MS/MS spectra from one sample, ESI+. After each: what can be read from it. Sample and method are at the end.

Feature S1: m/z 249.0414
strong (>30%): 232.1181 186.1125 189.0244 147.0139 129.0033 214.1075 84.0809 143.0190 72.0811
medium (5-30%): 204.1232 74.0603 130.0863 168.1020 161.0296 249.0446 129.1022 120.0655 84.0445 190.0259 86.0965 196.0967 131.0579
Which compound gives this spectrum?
Small ions: 84.0445 C4H6NO+. Observed at 17 s.

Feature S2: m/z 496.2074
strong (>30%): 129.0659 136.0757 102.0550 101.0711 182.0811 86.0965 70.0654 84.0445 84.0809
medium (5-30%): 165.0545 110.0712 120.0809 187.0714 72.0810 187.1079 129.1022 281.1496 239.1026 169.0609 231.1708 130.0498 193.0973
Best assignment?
Small ions: 169.0609 C7H9N2O3+, 130.0498 C5H8NO3+, 129.0659 C5H9N2O2+, 110.0712 C5H8N3+, 102.0550 C4H8NO2+, 101.0711 C4H9N2O+, 86.0965 C5H12N+, 84.0809 C5H10N+, 84.0445 C4H6NO+, 72.0810 C4H10N+, 70.0654 C4H8N+. Possible markers: 110.0712 (histidine immonium), 86.0965 (leucine or isoleucine immonium), 84.0809 (lysine or pipecolate immonium). Ranked ion formulas (unconfirmed): C26H30N3O7+ (100% of fragment height). Observed at 44 s.

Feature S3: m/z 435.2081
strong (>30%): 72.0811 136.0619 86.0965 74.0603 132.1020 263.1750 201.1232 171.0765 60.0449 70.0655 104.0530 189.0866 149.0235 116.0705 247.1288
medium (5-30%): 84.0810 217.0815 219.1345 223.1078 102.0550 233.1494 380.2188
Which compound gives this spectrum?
Ion C17H31N4O9+, likely [M+H]+ of C17H30N4O9; structure open. This scan alone may not settle the call. Observed at 72 s.
Fragment ions: m/z 60.0449 C2H6NO+; m/z 70.0655 C4H8N+; m/z 72.0811 C4H10N+; m/z 74.0603 C3H8NO+; m/z 84.0810 C5H10N+; m/z 86.0965 C5H12N+; m/z 102.0550 C4H8NO2+; m/z 116.0705 C5H10NO2+; m/z 132.1020 C6H14NO2+; m/z 149.0235 C8H5O3+; m/z 171.0765 C7H11N2O3+; m/z 189.0866 C7H13N2O4+; m/z 201.1232 C9H17N2O3+; m/z 217.0815 C8H13N2O5+; m/z 219.1345 C9H19N2O4+; m/z 223.1078 C11H15N2O3+; m/z 233.1494 C10H21N2O4+; m/z 247.1288 C10H19N2O5+; m/z 263.1750 C15H23N2O2+

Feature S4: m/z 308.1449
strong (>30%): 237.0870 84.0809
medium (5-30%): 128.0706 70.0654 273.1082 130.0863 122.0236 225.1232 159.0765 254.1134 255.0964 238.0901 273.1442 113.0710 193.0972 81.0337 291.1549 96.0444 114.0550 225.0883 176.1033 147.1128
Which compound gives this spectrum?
Mass differences fit H2O + NH3 to 273.1082, 3 H2O to 254.1134. Small ions: 159.0765 C6H11N2O3+, 147.1128 C6H15N2O2+, 114.0550 C5H8NO2+, 113.0710 C5H9N2O+, 84.0809 C5H10N+, 81.0337 C5H5O+, 70.0654 C4H8N+. Possible markers: 84.0809 (lysine or pipecolate immonium), 70.0654 (proline immonium). Observed at 20 s.

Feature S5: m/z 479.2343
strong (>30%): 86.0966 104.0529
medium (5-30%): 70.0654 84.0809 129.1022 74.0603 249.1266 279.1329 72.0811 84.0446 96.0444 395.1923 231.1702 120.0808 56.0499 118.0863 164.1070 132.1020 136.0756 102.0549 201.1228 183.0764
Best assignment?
Small ions: 118.0863 C5H12NO2+, 102.0549 C4H8NO2+, 86.0966 C5H12N+, 84.0809 C5H10N+, 84.0446 C4H6NO+, 74.0603 C3H8NO+, 72.0811 C4H10N+, 70.0654 C4H8N+, 56.0499 C3H6N+. Possible markers: 86.0966 (leucine or isoleucine immonium), 84.0809 (lysine or pipecolate immonium), 70.0654 (proline immonium). Observed at 44 s.

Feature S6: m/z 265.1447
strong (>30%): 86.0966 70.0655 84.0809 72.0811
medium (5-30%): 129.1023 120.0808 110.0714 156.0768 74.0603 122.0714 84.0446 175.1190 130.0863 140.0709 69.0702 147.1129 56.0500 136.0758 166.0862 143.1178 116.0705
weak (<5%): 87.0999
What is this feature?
Small ions: 84.0446 C4H6NO+, 74.0603 C3H8NO+, 72.0811 C4H10N+, 70.0655 C4H8N+, 69.0702 C5H9+, 56.0500 C3H6N+. Possible markers: 70.0655 (proline immonium). Ranked ion formulas (unconfirmed): C16H17N4+ (56% of fragment height). Observed at 58 s.

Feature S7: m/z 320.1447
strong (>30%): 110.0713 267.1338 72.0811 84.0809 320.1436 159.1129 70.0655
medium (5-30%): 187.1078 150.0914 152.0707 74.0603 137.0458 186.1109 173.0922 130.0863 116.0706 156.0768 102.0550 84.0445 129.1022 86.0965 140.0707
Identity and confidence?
Tentative composition C12H22N3O7+. Another ion of the same compound would help confirm this. Observed at 21 s.
Fragment ions: m/z 70.0655 C4H8N+; m/z 72.0811 C4H10N+; m/z 74.0603 C3H8NO+; m/z 84.0445 C4H6NO+; m/z 84.0809 C5H10N+; m/z 86.0965 C5H12N+; m/z 102.0550 C4H8NO2+; m/z 110.0713 C5H8N3+; m/z 116.0706 C5H10NO2+; m/z 130.0863 C6H12NO2+; m/z 140.0707 C7H10NO2+; m/z 150.0914 C9H12NO+; m/z 152.0707 C8H10NO2+; m/z 156.0768 C6H10N3O2+; m/z 159.1129 C7H15N2O2+; m/z 173.0922 C7H13N2O3+; m/z 187.1078 C8H15N2O3+; m/z 320.1436 C12H22N3O7+ precursor

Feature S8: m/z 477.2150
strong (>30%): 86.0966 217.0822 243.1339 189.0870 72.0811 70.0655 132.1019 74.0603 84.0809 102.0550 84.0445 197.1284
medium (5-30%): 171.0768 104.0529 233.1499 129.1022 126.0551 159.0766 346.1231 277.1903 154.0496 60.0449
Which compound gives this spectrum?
Tentative composition C19H33N4O10+. Observed at 92 s.
Fragment ions: m/z 60.0449 C2H6NO+; m/z 70.0655 C4H8N+; m/z 72.0811 C4H10N+; m/z 74.0603 C3H8NO+; m/z 84.0445 C4H6NO+; m/z 84.0809 C5H10N+; m/z 86.0966 C5H12N+; m/z 102.0550 C4H8NO2+; m/z 126.0551 C6H8NO2+; m/z 132.1019 C6H14NO2+; m/z 154.0496 C7H8NO3+; m/z 159.0766 C6H11N2O3+; m/z 171.0768 C7H11N2O3+; m/z 189.0870 C7H13N2O4+; m/z 197.1284 C10H17N2O2+; m/z 217.0822 C8H13N2O5+; m/z 233.1499 C10H21N2O4+; m/z 243.1339 C11H19N2O4+; m/z 277.1903 C16H25N2O2+; m/z 346.1231 C13H20N3O8+

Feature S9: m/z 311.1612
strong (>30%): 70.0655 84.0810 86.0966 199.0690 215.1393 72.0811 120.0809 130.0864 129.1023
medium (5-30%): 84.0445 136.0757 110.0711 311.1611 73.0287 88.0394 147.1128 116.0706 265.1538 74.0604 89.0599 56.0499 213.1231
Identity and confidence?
Tentative composition C15H23N2O5+. Observed at 44 s.
Possible structures for C15H22N2O5 [M+H]+ (probability): NCCCCC(NC(Cc1ccc(O)cc1)C(=O)O)C(=O)O: 0.43; NC(CCCCNC(Cc1ccc(O)cc1)C(=O)O)C(=O)O: 0.14; other: 0.43
Fragment ions: m/z 56.0499 C3H6N+; m/z 70.0655 C4H8N+; m/z 72.0811 C4H10N+; m/z 73.0287 C3H5O2+; m/z 74.0604 C3H8NO+; m/z 84.0445 C4H6NO+; m/z 84.0810 C5H10N+; m/z 86.0966 C5H12N+; m/z 88.0394 C3H6NO2+; m/z 89.0599 C4H9O2+; m/z 116.0706 C5H10NO2+; m/z 130.0864 C6H12NO2+; m/z 136.0757 C8H10NO+; m/z 147.1128 C6H15N2O2+; m/z 213.1231 C10H17N2O3+ (loss of C5H6O2); m/z 215.1393 C10H19N2O3+ (loss of C5H4O2); m/z 265.1538 C14H21N2O3+ (loss of CH2O2); m/z 311.1611 C15H23N2O5+ precursor

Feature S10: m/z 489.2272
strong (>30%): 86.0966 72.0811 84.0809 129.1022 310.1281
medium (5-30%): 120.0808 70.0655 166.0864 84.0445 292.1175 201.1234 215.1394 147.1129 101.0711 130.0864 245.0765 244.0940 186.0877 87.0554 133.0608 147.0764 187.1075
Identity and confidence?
Small ions: 147.1129 C6H15N2O2+, 147.0764 C5H11N2O3+, 130.0864 C6H12NO2+, 101.0711 C4H9N2O+, 87.0554 C3H7N2O+, 86.0966 C5H12N+, 84.0809 C5H10N+, 84.0445 C4H6NO+, 72.0811 C4H10N+, 70.0655 C4H8N+. Possible markers: 86.0966 (leucine or isoleucine immonium), 84.0809 (lysine or pipecolate immonium), 84.0445 (glutamate or glutamine fragment). Observed at 32 s.

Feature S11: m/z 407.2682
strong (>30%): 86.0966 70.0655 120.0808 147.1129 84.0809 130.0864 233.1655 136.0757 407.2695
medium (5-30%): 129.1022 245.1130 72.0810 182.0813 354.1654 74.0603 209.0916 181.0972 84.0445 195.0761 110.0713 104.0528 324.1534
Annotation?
Tentatively FIK, CCC(C)C(NC(=O)C(N)Cc1ccccc1)C(=O)NC(CCCCN)C(=O)O or a related isomer (C21H34N4O4, [M+H]+). Class: Polypeptides. Observed at 52 s.
Possible structures for C21H34N4O4 [M+H]+ (probability): phenylalanylleucyllysine, CC(C)CC(NC(=O)C(N)Cc1ccccc1)C(=O)NC(CCCCN)C(=O)O: 0.19; FIK, CCC(C)C(NC(=O)C(N)Cc1ccccc1)C(=O)NC(CCCCN)C(=O)O: 0.13; leucylphenylalanyllysine, CC(C)CC(N)C(=O)NC(Cc1ccccc1)C(=O)NC(CCCCN)C(=O)O: 0.03; other: 0.65
Fragment ions: m/z 70.0655 C4H8N+; m/z 72.0810 C4H10N+; m/z 74.0603 C3H8NO+; m/z 84.0445 C4H6NO+; m/z 84.0809 C5H10N+; m/z 86.0966 C5H12N+; m/z 110.0713 C5H8N3+; m/z 130.0864 C6H12NO2+; m/z 136.0757 C8H10NO+; m/z 147.1129 C6H15N2O2+; m/z 181.0972 C9H13N2O2+; m/z 182.0813 C9H12NO3+; m/z 195.0761 C9H11N2O3+; m/z 209.0916 C10H13N2O3+; m/z 233.1655 C14H21N2O+; m/z 407.2695 C21H35N4O4+ precursor

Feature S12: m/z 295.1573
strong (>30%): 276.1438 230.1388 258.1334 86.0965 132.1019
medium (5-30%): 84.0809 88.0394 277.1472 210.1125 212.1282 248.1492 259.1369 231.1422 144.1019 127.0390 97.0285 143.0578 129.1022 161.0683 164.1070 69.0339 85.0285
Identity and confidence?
Tentative composition C12H24NO7+. What was isolated is the M+1 isotope of that ion. Observed at 26 s.

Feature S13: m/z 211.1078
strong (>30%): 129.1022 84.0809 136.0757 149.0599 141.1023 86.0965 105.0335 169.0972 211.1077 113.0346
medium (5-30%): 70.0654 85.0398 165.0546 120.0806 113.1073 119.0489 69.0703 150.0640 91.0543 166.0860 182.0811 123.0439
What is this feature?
Ion C10H15N2O3+, likely [M+H]+ of C10H14N2O3; structure open. Observed at 79 s.
Fragment ions: m/z 69.0703 C5H9+; m/z 70.0654 C4H8N+; m/z 84.0809 C5H10N+; m/z 85.0398 C3H5N2O+; m/z 86.0965 C5H12N+; m/z 91.0543 C7H7+; m/z 105.0335 C7H5O+; m/z 113.0346 C4H5N2O2+ (loss of C6H10O); m/z 113.1073 C6H13N2+ (loss of C4H2O3); m/z 119.0489 C8H7O+ (loss of C2H8N2O2); m/z 123.0439 C7H7O2+ (loss of C3H8N2O); m/z 136.0757 C8H10NO+ (loss of C2H5NO2); m/z 141.1023 C7H13N2O+ (loss of C3H2O2); m/z 149.0599 C9H9O2+ (loss of CH6N2O); m/z 165.0546 C9H9O3+ (loss of CH6N2); m/z 166.0860 C9H12NO2+ (loss of CH3NO); m/z 169.0972 C8H13N2O2+ (loss of C2H2O); m/z 182.0811 C9H12NO3+ (loss of CH3N); m/z 211.1077 C10H15N2O3+ precursor

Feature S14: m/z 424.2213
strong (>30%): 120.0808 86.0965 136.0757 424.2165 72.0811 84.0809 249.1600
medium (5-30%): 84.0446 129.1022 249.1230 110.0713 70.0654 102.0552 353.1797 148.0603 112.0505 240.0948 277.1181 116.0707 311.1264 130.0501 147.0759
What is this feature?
Small ions: 147.0759 C5H11N2O3+, 130.0501 C5H8NO3+, 116.0707 C5H10NO2+, 112.0505 C4H6N3O+, 110.0713 C5H8N3+, 102.0552 C4H8NO2+, 86.0965 C5H12N+, 84.0809 C5H10N+, 84.0446 C4H6NO+, 72.0811 C4H10N+, 70.0654 C4H8N+. Possible markers: 110.0713 (histidine immonium), 86.0965 (leucine or isoleucine immonium), 84.0809 (lysine or pipecolate immonium). Observed at 69 s.

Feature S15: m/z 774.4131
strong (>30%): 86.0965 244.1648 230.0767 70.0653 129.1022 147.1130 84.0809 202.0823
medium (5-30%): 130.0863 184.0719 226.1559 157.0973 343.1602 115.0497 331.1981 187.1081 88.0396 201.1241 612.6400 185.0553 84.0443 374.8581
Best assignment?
Tentative composition C36H56N9O10+. Another ion of the same compound would help confirm this. Observed at 53 s.
Fragment ions: m/z 70.0653 C4H8N+; m/z 84.0443 C4H6NO+; m/z 84.0809 C5H10N+; m/z 86.0965 C5H12N+; m/z 88.0396 C3H6NO2+; m/z 115.0497 C4H7N2O2+; m/z 130.0863 C6H12NO2+; m/z 147.1130 C6H15N2O2+; m/z 157.0973 C7H13N2O2+; m/z 184.0719 C7H10N3O3+; m/z 185.0553 C7H9N2O4+; m/z 187.1081 C8H15N2O3+; m/z 201.1241 C9H17N2O3+; m/z 202.0823 C7H12N3O4+; m/z 226.1559 C11H20N3O2+; m/z 230.0767 C8H12N3O5+; m/z 244.1648 C11H22N3O3+

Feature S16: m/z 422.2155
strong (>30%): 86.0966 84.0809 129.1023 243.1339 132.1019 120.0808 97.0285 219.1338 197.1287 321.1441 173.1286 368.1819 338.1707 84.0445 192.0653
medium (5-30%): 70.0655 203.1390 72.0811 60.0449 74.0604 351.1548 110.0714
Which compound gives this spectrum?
Tentative composition C17H32N3O9+. Observed at 34 s.
Fragment ions: m/z 60.0449 C2H6NO+; m/z 70.0655 C4H8N+; m/z 72.0811 C4H10N+; m/z 74.0604 C3H8NO+; m/z 84.0445 C4H6NO+; m/z 84.0809 C5H10N+; m/z 86.0966 C5H12N+; m/z 97.0285 C5H5O2+; m/z 110.0714 C5H8N3+; m/z 132.1019 C6H14NO2+; m/z 173.1286 C8H17N2O2+; m/z 192.0653 C10H10NO3+; m/z 197.1287 C10H17N2O2+; m/z 203.1390 C9H19N2O3+; m/z 219.1338 C9H19N2O4+; m/z 243.1339 C11H19N2O4+; m/z 321.1441 C16H21N2O5+; m/z 338.1707 C16H24N3O5+ (loss of CH8O4); m/z 351.1548 C17H23N2O6+ (loss of H9NO3); m/z 368.1819 C17H26N3O6+ (loss of 3 H2O)

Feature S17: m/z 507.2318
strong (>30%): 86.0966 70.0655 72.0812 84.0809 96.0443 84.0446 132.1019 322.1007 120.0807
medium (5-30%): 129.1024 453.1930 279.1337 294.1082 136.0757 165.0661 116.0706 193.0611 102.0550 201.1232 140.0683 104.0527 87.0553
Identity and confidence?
Small ions: 116.0706 C5H10NO2+, 102.0550 C4H8NO2+, 87.0553 C3H7N2O+, 86.0966 C5H12N+, 84.0809 C5H10N+, 84.0446 C4H6NO+, 72.0812 C4H10N+, 70.0655 C4H8N+. Possible markers: 86.0966 (leucine or isoleucine immonium), 84.0809 (lysine or pipecolate immonium), 84.0446 (glutamate or glutamine fragment). Observed at 67 s.

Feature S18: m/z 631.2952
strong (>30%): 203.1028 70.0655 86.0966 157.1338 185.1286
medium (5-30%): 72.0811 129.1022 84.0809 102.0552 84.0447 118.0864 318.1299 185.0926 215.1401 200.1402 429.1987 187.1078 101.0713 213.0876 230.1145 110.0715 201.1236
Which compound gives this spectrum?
Small ions: 157.1338 C8H17N2O+, 118.0864 C5H12NO2+, 102.0552 C4H8NO2+, 101.0713 C4H9N2O+, 86.0966 C5H12N+, 84.0809 C5H10N+, 84.0447 C4H6NO+, 72.0811 C4H10N+, 70.0655 C4H8N+. Possible markers: 86.0966 (leucine or isoleucine immonium), 70.0655 (proline immonium). Observed at 87 s.

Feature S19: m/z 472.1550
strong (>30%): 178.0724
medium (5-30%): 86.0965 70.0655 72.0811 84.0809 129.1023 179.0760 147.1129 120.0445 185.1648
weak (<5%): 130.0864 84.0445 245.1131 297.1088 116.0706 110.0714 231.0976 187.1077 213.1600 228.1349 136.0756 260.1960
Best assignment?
Tentatively 10-Formyldihydrofolate, Nc1nc2c(c(=O)[nH]1)N=C(CN(C=O)c1ccc(C(=O)NC(CCC(=O)O)C(=O)O)cc1)CN2 (C20H21N7O7, [M+H]+). Class: Carboxylic acids and derivatives. Observed at 90 s.
Possible structures for C20H21N7O7 [M+H]+ (probability): 10-Formyldihydrofolate, Nc1nc2c(c(=O)[nH]1)N=C(CN(C=O)c1ccc(C(=O)NC(CCC(=O)O)C(=O)O)cc1)CN2: 0.65; Nc1nc2c(c(=O)[nH]1)N=C(CNc1ccc(C(=O)NC(CCC(=O)OC=O)C(=O)O)cc1)CN2: 0.07; Nc1nc2c(c(=O)[nH]1)N(C=O)C(CNc1ccc(C(=O)NC(CCC(=O)O)C(=O)O)cc1)C=N2: 0.05; Nc1nc2c(c(=O)[nH]1)N=C(CNc1ccc(C(=O)N(C=O)C(CCC(=O)O)C(=O)O)cc1)CN2: 0.04; other: 0.19
Fragment ions: m/z 70.0655 C4H8N+; m/z 72.0811 C4H10N+; m/z 84.0445 C4H6NO+; m/z 84.0809 C5H10N+; m/z 86.0965 C5H12N+; m/z 110.0714 C5H8N3+; m/z 116.0706 C5H10NO2+; m/z 120.0445 C7H6NO+; m/z 130.0864 C6H12NO2+; m/z 147.1129 C6H15N2O2+; m/z 178.0724 C7H8N5O+; m/z 245.1131 C10H17N2O5+

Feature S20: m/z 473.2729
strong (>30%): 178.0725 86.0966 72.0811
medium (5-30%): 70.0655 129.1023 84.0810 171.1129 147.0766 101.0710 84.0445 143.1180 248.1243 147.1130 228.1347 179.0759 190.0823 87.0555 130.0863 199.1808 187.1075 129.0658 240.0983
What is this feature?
Tentative composition C20H37N6O7+. Observed at 86 s.
Fragment ions: m/z 70.0655 C4H8N+; m/z 72.0811 C4H10N+; m/z 84.0445 C4H6NO+; m/z 84.0810 C5H10N+; m/z 86.0966 C5H12N+; m/z 87.0555 C3H7N2O+; m/z 101.0710 C4H9N2O+; m/z 129.0658 C5H9N2O2+; m/z 130.0863 C6H12NO2+; m/z 143.1180 C7H15N2O+; m/z 147.0766 C5H11N2O3+; m/z 147.1130 C6H15N2O2+; m/z 171.1129 C8H15N2O2+; m/z 178.0725 C7H8N5O+; m/z 187.1075 C8H15N2O3+; m/z 190.0823 C6H12N3O4+; m/z 199.1808 C11H23N2O+; m/z 228.1347 C10H18N3O3+; m/z 240.0983 C10H14N3O4+; m/z 248.1243 C9H18N3O5+

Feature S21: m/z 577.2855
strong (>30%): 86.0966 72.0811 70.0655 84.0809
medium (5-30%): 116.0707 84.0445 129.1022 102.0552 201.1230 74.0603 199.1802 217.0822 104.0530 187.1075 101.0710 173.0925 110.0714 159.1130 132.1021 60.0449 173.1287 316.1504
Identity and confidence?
Tentative composition C23H41N6O11+. Another ion of the same compound would help confirm this. Observed at 91 s.
Fragment ions: m/z 60.0449 C2H6NO+; m/z 70.0655 C4H8N+; m/z 72.0811 C4H10N+; m/z 74.0603 C3H8NO+; m/z 84.0445 C4H6NO+; m/z 84.0809 C5H10N+; m/z 86.0966 C5H12N+; m/z 101.0710 C4H9N2O+; m/z 102.0552 C4H8NO2+; m/z 110.0714 C5H8N3+; m/z 116.0707 C5H10NO2+; m/z 132.1021 C6H14NO2+; m/z 159.1130 C7H15N2O2+; m/z 173.0925 C7H13N2O3+; m/z 173.1287 C8H17N2O2+; m/z 187.1075 C8H15N2O3+; m/z 199.1802 C11H23N2O+; m/z 201.1230 C9H17N2O3+; m/z 316.1504 C13H22N3O6+

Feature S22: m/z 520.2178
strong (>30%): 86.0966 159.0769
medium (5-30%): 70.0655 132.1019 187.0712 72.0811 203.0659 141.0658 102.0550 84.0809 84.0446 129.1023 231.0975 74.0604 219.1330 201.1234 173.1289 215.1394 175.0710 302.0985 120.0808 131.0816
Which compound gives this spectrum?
Small ions: 141.0658 C6H9N2O2+, 131.0816 C5H11N2O2+, 102.0550 C4H8NO2+, 86.0966 C5H12N+, 84.0809 C5H10N+, 84.0446 C4H6NO+, 74.0604 C3H8NO+, 72.0811 C4H10N+, 70.0655 C4H8N+. Possible markers: 86.0966 (leucine or isoleucine immonium), 84.0809 (lysine or pipecolate immonium), 84.0446 (glutamate or glutamine fragment). Observed at 83 s.

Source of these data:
Sample origin: Mus musculus
Mass spectrometer: Q Exactive
Method: C18 UHPLC, Q Exactive, positive mode
Material: feces
Strain: C57BL/6N
Study: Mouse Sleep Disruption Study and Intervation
Keywords: Sleep Disruption
